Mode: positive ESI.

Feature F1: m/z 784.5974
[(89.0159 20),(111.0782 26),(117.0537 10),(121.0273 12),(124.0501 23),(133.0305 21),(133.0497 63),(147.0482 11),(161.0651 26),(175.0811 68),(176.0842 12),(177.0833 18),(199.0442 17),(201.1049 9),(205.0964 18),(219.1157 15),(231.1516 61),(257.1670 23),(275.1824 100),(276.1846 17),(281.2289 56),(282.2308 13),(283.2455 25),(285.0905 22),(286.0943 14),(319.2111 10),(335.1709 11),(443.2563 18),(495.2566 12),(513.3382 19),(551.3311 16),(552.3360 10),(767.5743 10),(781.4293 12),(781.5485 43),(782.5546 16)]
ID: Small ions: 124.0501 C5H6N3O+. No confident formula. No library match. Observed at 283 s.

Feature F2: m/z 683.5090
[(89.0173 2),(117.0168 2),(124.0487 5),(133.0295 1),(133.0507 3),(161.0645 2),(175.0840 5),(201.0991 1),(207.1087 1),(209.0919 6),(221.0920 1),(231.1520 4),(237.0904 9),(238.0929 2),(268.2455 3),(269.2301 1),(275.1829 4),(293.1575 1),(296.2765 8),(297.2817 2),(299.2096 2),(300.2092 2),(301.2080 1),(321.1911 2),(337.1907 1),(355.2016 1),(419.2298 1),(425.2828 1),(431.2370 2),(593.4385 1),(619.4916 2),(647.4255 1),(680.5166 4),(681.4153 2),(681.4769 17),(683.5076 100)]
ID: Neutral losses: CH2O2 + H2O to 619.4916. No confident formula. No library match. Observed at 294 s.

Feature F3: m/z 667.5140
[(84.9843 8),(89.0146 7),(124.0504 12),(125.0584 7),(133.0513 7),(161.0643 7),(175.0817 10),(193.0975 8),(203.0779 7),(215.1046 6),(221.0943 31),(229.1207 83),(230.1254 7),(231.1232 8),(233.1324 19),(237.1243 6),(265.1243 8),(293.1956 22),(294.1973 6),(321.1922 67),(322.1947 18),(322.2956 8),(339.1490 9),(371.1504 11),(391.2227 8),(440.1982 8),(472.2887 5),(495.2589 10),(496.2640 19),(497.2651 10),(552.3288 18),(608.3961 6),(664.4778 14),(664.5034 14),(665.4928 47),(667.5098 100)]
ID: Small ions: 124.0504 C5H6N3O+. No confident formula. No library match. Observed at 295 s.

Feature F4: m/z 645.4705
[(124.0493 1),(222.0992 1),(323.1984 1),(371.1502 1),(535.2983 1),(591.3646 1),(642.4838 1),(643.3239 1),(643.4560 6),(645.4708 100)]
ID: Tentative composition C37H66NaO7+. Observed at 299 s.

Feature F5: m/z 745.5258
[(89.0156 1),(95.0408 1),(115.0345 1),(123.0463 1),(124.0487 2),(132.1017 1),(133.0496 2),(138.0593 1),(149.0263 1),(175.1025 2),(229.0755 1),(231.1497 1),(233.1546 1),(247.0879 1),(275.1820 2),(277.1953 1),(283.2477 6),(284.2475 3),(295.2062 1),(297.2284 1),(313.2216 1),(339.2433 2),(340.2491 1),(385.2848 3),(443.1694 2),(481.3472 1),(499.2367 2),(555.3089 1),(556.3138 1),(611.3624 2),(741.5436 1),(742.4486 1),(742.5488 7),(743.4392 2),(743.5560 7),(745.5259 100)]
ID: Small ions: 132.1017 C6H14NO2+. No confident formula. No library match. Observed at 300 s.

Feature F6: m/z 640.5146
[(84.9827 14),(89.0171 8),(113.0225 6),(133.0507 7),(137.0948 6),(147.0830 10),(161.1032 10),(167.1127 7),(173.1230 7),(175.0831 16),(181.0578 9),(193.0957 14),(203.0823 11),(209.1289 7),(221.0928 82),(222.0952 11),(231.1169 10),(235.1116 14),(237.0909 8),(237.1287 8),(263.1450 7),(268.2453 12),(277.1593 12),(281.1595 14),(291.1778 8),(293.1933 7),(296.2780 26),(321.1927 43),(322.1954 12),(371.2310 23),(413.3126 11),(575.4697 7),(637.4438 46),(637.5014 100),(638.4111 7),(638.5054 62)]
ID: Tentative composition C37H70NO7+. Observed at 300 s.

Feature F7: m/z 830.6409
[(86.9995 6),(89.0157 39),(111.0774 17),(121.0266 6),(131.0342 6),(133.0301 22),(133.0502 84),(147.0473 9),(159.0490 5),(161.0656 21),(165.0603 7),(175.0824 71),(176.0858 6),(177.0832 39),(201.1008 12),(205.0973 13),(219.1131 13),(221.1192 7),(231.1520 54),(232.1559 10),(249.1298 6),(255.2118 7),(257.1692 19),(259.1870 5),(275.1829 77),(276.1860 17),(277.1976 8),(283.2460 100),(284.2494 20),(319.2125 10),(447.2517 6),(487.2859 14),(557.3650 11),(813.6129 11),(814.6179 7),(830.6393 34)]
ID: Neutral losses: NH3 to 813.6129. Small ions: 131.0342 C5H7O4+. No confident formula. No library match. Observed at 305 s.

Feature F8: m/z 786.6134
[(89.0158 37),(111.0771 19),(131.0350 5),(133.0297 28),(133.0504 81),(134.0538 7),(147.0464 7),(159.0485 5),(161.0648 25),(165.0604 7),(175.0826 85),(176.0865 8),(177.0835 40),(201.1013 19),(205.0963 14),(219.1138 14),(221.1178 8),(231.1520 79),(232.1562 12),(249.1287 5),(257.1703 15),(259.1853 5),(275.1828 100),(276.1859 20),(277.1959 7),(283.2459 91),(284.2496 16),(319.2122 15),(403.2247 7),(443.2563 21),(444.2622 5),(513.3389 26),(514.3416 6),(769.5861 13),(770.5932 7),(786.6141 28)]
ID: Neutral losses: NH3 to 769.5861. No confident formula. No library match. Observed at 306 s.

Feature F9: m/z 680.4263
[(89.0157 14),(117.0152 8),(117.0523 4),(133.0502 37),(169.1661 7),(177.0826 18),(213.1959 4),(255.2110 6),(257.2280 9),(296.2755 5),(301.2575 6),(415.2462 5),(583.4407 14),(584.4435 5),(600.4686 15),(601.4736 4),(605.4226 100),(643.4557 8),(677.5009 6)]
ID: Tentative composition C30H66NO13S+. This ion alone may not settle the call. Observed at 321 s.

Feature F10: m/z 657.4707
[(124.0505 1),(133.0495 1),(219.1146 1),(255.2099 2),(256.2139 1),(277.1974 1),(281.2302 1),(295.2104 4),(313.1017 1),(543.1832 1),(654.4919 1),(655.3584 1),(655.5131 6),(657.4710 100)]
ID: Small ions: 124.0505 C5H6N3O+. No confident formula. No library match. Observed at 323 s.

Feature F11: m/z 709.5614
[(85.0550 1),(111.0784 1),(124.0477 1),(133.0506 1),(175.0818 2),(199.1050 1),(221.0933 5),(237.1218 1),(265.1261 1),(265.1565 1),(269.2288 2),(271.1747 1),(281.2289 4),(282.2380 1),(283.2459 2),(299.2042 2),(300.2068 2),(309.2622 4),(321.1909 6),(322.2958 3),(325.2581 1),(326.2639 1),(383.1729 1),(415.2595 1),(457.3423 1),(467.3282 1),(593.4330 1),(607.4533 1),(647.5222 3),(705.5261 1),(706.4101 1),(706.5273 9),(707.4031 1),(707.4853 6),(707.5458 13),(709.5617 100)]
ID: No confident formula. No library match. Observed at 326 s.

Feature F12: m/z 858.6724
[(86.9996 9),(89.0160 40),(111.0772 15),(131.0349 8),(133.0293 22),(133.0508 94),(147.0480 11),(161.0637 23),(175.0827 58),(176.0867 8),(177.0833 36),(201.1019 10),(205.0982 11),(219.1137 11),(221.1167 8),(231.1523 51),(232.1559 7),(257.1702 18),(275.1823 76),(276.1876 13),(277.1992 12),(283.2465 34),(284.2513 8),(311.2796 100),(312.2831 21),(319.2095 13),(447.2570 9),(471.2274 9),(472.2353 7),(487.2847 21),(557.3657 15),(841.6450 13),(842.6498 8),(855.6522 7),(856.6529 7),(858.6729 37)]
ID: Neutral losses: NH3 to 841.6450. No confident formula. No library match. Observed at 338 s.

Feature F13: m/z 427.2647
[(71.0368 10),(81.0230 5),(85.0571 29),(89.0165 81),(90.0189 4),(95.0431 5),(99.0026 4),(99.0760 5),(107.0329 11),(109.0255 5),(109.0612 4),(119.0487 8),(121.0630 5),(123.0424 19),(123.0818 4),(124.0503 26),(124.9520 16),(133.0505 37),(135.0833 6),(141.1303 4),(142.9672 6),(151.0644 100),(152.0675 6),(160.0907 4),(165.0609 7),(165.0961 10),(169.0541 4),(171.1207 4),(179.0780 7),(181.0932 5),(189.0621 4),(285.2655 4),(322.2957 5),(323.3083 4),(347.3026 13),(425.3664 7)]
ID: Small ions: 124.0503 C5H6N3O+, 119.0487 C8H7O+. No confident formula. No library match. Observed at 343 s.

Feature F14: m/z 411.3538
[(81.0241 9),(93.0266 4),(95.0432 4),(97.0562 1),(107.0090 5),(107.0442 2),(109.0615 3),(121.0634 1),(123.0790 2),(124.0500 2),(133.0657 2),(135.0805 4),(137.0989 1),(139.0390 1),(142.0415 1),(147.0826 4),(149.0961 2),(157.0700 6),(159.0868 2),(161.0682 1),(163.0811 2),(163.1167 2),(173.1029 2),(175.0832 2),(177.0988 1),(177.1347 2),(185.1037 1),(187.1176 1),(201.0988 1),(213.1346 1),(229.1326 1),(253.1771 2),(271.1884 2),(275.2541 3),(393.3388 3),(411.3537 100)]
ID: Small ions: 173.1029 C6H13N4O2+, 149.0961 C10H13O+, 139.0390 C7H7O3+, 135.0805 C9H11O+, 124.0500 C5H6N3O+. No confident formula. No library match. Observed at 346 s.

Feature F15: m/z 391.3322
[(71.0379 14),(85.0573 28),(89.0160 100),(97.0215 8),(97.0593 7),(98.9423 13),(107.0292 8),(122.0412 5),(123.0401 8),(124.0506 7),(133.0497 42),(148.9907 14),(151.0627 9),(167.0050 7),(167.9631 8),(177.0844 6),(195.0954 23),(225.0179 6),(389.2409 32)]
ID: Small ions: 124.0506 C5H6N3O+. No confident formula. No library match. Observed at 348 s.

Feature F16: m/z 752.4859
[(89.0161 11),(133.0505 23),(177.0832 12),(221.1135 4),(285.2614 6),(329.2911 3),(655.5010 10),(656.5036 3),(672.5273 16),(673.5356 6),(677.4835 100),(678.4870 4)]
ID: Neutral losses: SO3 to 672.5273. No confident formula. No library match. Observed at 365 s.

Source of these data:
Organism or sample type: Pseudo-nitzschia multistriata
Instrument: impact HD
Study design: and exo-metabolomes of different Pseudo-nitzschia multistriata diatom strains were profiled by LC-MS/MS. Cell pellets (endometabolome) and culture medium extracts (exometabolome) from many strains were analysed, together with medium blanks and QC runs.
Sample: extract: methanol; C18 solid phase extraction; material: culture supernatant (exometabolome)
Dataset: Pseudo-nitzschia multistriata
Tags: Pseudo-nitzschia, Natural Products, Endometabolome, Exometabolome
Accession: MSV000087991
